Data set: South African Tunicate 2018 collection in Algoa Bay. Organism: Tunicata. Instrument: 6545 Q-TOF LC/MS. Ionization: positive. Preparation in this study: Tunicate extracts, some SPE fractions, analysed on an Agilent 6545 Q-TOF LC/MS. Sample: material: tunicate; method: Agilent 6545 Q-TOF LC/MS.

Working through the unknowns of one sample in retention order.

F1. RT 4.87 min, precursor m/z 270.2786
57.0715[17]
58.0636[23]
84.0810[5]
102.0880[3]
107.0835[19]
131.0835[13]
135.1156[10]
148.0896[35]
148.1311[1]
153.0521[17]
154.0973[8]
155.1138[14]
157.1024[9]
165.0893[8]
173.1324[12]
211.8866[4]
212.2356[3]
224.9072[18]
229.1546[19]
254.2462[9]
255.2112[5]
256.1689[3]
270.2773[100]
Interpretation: The ion is C17H36NO+. This scan alone may not settle the call. Some main peaks are unassigned, so the spectrum may be mixed.

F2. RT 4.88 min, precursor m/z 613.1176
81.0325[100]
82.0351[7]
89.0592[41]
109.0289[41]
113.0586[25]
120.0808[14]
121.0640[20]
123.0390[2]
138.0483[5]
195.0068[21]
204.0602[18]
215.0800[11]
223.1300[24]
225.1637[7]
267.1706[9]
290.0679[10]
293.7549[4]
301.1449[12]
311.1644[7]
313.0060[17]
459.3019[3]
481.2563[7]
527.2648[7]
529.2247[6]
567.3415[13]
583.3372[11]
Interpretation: Low-mass fragments fit 120.0808 C8H10N+, 109.0289 C6H5O2+, 89.0592 C4H9O2+. Commonly read as 89.0592 (polyethylene glycol unit), though other structures fit. No confident formula. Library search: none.

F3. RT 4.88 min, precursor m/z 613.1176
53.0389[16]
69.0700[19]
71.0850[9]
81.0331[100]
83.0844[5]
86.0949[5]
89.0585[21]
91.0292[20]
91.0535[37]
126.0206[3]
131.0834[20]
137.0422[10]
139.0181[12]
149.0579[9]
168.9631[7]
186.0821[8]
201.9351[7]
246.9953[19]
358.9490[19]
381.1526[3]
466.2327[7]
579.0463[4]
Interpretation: Low-mass fragments fit 91.0535 C7H7+, 89.0585 C4H9O2+, 83.0844 C6H11+, 71.0850 C5H11+, 69.0700 C5H9+, 53.0389 C4H5+. Commonly read as 91.0535 (benzyl or tropylium), 89.0585 (polyethylene glycol unit), though other structures fit. No confident formula. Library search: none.

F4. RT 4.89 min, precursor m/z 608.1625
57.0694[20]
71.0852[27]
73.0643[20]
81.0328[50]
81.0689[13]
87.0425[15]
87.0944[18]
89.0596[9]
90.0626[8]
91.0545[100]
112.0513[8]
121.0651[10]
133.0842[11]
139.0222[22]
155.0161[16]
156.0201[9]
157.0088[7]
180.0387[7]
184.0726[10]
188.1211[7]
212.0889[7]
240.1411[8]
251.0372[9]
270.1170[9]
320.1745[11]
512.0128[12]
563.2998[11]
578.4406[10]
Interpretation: Low-mass fragments fit 121.0651 C8H9O+, 91.0545 C7H7+, 89.0596 C4H9O2+, 81.0689 C6H9+, 71.0852 C5H11+, 57.0694 C4H9+. Commonly read as 91.0545 (benzyl or tropylium), though other structures fit. No confident formula. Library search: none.

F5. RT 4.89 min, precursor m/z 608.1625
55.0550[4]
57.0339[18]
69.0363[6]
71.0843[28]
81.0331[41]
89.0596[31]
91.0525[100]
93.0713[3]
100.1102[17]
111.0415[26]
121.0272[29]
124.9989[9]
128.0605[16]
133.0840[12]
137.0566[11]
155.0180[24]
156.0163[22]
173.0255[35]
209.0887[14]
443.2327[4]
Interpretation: Low-mass fragments fit 89.0596 C4H9O2+, 57.0339 C3H5O+. Commonly read as 89.0596 (polyethylene glycol unit), though other structures fit. No confident formula. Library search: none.

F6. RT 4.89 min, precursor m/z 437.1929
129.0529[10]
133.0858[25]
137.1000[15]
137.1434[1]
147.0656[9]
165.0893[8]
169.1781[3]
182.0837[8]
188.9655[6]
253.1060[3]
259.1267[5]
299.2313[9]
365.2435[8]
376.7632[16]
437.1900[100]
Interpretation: Best ion formula, uncertain: C24H30NaO6+. This scan alone may not settle the call.

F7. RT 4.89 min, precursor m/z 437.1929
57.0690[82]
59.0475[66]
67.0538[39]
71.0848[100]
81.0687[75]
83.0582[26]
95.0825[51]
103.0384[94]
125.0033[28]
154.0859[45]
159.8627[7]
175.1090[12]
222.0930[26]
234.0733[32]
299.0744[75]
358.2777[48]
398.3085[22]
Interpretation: Best ion formula, uncertain: C24H30NaO6+. This scan alone may not settle the call. (p = 0.71).
Assigned peaks: 57.0690 C4H9+ | 67.0538 C5H7+ | 71.0848 C5H11+ | 81.0687 C6H9+ | 103.0384 C4H7O3+ | 175.1090 C10H16NaO+
Structure candidates for C24H30O6 [M+Na]+, most likely first: 0.13 Eplerenone, COC(=O)C1CC2=CC(=O)CCC2(C)C23OC2CC2(C)C(CCC24CCC(=O)O4)C13 | 0.87 other

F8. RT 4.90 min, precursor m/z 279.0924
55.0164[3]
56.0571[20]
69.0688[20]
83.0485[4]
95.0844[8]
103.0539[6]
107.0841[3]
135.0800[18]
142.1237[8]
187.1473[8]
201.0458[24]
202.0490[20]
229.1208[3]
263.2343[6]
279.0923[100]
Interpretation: Tentatively Triphenylphosphine oxide, O=P(c1ccccc1)(c1ccccc1)c1ccccc1 (C18H15OP, [M+H]+).

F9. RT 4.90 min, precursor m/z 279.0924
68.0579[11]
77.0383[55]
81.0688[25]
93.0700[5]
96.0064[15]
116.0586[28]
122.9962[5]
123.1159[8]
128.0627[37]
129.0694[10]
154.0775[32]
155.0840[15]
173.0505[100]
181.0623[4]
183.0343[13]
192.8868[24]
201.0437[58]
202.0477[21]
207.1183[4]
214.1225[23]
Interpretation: Triphenylphosphine oxide, O=P(c1ccccc1)(c1ccccc1)c1ccccc1; C18H15OP, [M+H]+. No standard was run.

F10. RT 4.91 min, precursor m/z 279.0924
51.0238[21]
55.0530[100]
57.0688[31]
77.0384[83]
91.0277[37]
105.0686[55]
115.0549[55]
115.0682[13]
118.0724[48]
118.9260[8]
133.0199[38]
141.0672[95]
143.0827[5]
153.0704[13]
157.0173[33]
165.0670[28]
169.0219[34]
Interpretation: The ion is C18H16OP+. This scan alone may not settle the call.

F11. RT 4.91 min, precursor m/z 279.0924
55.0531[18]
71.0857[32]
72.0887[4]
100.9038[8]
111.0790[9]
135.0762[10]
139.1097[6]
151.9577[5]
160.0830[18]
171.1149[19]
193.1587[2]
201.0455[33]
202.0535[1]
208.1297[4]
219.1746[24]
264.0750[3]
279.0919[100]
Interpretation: Tentatively Triphenylphosphine oxide, O=P(c1ccccc1)(c1ccccc1)c1ccccc1 or a related isomer (C18H15OP, [M+H]+).

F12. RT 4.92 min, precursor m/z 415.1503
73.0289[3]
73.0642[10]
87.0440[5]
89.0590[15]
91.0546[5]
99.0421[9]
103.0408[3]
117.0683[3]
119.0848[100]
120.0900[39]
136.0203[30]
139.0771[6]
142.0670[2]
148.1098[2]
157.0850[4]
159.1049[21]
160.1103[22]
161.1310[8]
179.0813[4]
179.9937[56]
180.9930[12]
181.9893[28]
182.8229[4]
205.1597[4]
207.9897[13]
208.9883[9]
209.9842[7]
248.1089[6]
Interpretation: Low-mass fragments fit 161.1310 C12H17+, 119.0848 C9H11+, 91.0546 C7H7+, 89.0590 C4H9O2+. No confident formula. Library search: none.

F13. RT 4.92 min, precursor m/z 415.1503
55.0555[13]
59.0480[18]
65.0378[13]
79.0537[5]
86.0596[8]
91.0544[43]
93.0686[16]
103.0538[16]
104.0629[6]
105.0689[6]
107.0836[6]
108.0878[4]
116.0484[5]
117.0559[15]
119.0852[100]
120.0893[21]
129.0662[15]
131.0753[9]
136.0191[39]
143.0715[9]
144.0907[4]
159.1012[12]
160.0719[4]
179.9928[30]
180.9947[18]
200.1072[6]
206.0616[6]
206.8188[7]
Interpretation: Low-mass fragments fit 159.1012 C8H15O3+, 119.0852 C9H11+, 116.0484 C8H6N+, 105.0689 C8H9+, 103.0538 C8H7+, 91.0544 C7H7+, 86.0596 C4H8NO+, 65.0378 C5H5+. Commonly read as 91.0544 (benzyl or tropylium), though other structures fit. No confident formula. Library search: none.

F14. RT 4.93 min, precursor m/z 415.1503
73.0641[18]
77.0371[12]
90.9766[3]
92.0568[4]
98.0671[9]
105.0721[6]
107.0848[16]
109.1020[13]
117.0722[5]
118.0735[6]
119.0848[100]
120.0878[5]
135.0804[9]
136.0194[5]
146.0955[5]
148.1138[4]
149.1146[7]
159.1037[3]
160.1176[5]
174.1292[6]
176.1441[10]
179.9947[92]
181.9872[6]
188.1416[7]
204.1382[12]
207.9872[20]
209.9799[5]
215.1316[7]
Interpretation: Low-mass fragments fit 146.0955 C10H12N+, 135.0804 C9H11O+, 119.0848 C9H11+, 107.0848 C8H11+. No confident formula. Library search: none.

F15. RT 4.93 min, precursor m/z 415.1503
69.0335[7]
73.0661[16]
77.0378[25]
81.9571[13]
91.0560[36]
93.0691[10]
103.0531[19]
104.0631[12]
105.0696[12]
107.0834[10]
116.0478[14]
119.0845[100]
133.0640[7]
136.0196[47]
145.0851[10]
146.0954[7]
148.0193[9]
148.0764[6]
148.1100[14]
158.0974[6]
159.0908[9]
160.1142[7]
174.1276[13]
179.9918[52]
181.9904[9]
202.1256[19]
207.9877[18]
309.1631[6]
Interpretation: Best ion formula, uncertain: C21H23N2O7+. (p = 0.57).
Assigned peaks: 69.0335 C4H5O+ | 77.0378 C6H5+ | 93.0691 C7H9+ | 103.0531 C8H7+ | 105.0696 C8H9+ | 119.0845 C9H11+ | 133.0640 C9H9O+ | 145.0851 C7H13O3+ | 146.0954 C10H12N+ | 159.0908 C10H11N2+ | 174.1276 C12H16N+
